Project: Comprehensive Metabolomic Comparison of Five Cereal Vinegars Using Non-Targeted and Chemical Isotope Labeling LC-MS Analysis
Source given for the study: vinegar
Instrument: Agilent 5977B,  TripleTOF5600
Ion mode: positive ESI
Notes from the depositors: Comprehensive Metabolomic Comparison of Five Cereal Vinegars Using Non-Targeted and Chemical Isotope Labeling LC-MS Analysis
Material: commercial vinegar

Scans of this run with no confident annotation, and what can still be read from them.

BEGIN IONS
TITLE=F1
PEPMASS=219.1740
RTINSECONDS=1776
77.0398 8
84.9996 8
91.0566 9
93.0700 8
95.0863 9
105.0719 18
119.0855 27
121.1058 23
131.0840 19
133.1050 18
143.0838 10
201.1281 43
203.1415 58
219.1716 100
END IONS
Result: Fragments with one fitting formula: 119.0855 C9H11+, 95.0863 C7H11+, 93.0700 C7H9+, 77.0398 C6H5+.

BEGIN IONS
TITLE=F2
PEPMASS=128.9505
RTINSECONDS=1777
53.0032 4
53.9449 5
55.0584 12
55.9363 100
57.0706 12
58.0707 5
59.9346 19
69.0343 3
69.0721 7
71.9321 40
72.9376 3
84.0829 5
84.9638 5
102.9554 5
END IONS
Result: Reads as inorganic or metal-containing ion. Confidence 0.80.

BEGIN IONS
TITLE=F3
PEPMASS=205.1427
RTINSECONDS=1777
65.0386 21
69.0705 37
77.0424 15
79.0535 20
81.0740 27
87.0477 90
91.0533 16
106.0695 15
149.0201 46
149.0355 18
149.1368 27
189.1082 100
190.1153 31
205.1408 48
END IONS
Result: Best ion formula, uncertain: C10H21O4+. Some main peaks are unassigned, so the spectrum may be mixed.

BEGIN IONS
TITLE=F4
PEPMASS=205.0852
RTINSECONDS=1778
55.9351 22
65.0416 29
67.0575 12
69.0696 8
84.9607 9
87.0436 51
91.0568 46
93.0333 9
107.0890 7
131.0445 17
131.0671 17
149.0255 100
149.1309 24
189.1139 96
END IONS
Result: Best ion formula, uncertain: C12H13O3+. Some main peaks are unassigned, so the spectrum may be mixed.

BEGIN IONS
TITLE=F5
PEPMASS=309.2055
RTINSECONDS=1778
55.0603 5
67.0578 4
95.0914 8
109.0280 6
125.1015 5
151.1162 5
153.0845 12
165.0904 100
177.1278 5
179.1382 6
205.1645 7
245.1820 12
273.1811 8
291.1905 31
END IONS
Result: C18H29O4+; most likely C18H28O4 as [M+H]+. No structure assigned. Confidence 0.72.

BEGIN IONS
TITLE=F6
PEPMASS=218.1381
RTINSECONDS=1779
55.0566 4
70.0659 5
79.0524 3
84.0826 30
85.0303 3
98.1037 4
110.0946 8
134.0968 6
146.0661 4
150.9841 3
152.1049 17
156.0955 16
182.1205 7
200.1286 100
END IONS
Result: Best ion formula, uncertain: C10H20NO4+. This ion alone may not settle the call. Confidence 0.61.

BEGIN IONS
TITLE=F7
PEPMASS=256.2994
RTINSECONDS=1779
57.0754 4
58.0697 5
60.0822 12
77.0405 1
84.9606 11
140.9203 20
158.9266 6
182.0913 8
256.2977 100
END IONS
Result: Best ion formula, uncertain: C17H38N+.

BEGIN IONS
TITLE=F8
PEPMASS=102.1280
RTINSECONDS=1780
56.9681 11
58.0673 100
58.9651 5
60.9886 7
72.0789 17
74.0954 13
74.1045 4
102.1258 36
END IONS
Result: The ion is C6H16N+. This scan alone may not settle the call. Some main peaks are unassigned, so the spectrum may be mixed.

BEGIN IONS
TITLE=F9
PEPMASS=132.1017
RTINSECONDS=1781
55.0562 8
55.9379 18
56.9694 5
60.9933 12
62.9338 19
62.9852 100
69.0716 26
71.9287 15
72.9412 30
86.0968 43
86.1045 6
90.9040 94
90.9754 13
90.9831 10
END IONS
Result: C6H14NO2+; most likely C6H13NO2 as [M+H]+. No structure assigned. Some main peaks are unassigned, so the spectrum may be mixed.

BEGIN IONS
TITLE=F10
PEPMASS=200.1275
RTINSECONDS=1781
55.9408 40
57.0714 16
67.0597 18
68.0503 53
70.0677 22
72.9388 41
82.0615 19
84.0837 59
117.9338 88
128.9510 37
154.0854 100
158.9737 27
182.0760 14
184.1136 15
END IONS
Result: Mass differences fit C2H6O to 154.0854. Fragments with one fitting formula: 68.0503 C4H6N+.

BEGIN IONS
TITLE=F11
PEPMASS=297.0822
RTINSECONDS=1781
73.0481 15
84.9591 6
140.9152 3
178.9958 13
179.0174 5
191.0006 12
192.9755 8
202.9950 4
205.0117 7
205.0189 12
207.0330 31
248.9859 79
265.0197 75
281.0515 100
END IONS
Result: Reads as siloxane background ion. Confidence 0.95.

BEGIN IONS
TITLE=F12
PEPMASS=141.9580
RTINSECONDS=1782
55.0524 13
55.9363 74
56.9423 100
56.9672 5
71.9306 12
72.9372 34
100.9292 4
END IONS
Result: Reads as inorganic or metal-containing ion. Confidence 0.80.

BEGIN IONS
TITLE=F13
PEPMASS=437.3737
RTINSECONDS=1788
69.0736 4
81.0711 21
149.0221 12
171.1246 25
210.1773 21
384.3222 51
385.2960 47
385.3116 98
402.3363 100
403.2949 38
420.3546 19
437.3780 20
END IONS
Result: Mass differences fit H2O + NH3 to 402.3363. Fragments with one fitting formula: 81.0711 C6H9+.

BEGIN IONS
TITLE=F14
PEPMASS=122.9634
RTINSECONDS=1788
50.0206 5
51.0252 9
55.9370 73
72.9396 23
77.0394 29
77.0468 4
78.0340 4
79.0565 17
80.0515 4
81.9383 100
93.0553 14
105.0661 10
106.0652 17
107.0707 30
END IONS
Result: Reads as inorganic or metal-containing ion. Confidence 0.80.

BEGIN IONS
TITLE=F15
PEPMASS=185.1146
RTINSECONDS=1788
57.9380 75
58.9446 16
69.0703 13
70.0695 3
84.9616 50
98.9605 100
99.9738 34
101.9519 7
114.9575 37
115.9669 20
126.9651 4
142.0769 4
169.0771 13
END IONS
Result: Reads as inorganic or metal-containing ion. Confidence 0.80.

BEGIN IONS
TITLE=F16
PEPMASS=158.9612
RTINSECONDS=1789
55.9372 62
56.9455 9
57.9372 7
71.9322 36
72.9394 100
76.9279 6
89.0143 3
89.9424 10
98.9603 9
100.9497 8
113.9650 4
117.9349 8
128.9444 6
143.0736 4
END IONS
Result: Reads as inorganic or metal-containing ion. Confidence 0.80.

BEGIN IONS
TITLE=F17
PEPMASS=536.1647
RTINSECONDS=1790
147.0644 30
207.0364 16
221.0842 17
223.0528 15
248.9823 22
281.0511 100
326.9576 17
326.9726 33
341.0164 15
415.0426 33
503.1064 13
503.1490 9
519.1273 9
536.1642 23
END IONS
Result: Reads as siloxane background ion. Confidence 0.95.

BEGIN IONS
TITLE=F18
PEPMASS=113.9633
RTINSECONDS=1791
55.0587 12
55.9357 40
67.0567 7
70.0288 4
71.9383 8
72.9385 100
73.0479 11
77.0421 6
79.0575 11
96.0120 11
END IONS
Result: Reads as inorganic or metal-containing ion. Confidence 0.80.

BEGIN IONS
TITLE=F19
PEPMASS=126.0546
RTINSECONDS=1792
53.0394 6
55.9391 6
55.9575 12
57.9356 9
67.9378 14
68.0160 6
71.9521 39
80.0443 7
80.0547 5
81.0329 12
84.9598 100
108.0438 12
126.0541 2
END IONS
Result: C6H8NO2+; most likely C6H7NO2 as [M+H]+. No structure assigned. Some main peaks are unassigned, so the spectrum may be mixed.

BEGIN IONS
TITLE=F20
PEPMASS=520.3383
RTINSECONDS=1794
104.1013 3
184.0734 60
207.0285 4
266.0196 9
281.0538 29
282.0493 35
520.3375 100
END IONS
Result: A weak lead: LPC 18:2, C26H50NO7P, [M+H]+.

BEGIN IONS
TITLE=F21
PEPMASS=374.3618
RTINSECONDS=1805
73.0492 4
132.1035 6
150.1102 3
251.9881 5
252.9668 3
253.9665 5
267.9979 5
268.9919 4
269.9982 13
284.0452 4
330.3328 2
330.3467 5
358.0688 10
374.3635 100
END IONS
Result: Unassigned.

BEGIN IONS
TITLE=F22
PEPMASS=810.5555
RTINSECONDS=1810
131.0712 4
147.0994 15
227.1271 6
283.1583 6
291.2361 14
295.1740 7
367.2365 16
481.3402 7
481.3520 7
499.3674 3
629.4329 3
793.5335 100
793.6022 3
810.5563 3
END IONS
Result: C41H80NO14+; most likely C41H76O14 as [M+NH4]+. No structure assigned. Confidence 0.75.

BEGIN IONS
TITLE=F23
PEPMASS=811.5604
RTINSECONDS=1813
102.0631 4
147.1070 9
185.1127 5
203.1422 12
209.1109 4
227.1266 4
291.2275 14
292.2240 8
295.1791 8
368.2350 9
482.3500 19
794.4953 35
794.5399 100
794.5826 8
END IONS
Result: Best ion formula, uncertain: C41H80NO14+. What was isolated is the M+1 isotope of that ion. Confidence 0.79.

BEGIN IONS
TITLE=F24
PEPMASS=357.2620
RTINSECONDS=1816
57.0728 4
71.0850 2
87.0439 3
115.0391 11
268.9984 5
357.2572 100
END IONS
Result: Fragments with one fitting formula: 115.0391 C5H7O3+, 87.0439 C4H7O2+, 71.0850 C5H11+.

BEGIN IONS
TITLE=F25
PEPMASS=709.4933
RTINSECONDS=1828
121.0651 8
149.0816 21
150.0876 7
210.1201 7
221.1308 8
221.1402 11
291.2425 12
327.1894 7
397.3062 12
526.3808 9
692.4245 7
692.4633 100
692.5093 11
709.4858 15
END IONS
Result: Best ion formula, uncertain: C36H70NO12+. What was isolated is the M+1 isotope of that ion. Confidence 0.86.

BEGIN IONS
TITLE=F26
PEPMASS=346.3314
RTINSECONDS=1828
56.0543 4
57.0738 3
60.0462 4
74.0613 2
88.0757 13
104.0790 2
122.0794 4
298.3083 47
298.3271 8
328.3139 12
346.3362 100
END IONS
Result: Tentative formulas, best first: C20H44NO3+ 0.45. Mass differences fit CH4S to 298.3271. Fragments with one fitting formula: 88.0757 C4H10NO+.

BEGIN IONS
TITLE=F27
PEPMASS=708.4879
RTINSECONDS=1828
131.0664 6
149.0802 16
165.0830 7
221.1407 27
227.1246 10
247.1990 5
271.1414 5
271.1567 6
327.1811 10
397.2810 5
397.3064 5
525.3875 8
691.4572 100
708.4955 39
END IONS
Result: The ion is C36H70NO12+.

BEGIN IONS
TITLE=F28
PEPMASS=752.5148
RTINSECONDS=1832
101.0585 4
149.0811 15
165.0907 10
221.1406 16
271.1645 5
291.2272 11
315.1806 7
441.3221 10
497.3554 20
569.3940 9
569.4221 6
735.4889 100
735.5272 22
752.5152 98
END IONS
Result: Best ion formula, uncertain: C38H74NO13+. Confidence 0.82.

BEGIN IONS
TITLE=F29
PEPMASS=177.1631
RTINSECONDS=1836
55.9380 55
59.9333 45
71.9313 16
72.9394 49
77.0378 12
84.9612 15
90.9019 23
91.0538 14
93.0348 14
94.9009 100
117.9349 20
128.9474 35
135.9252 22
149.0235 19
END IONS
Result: No confident match or formula.
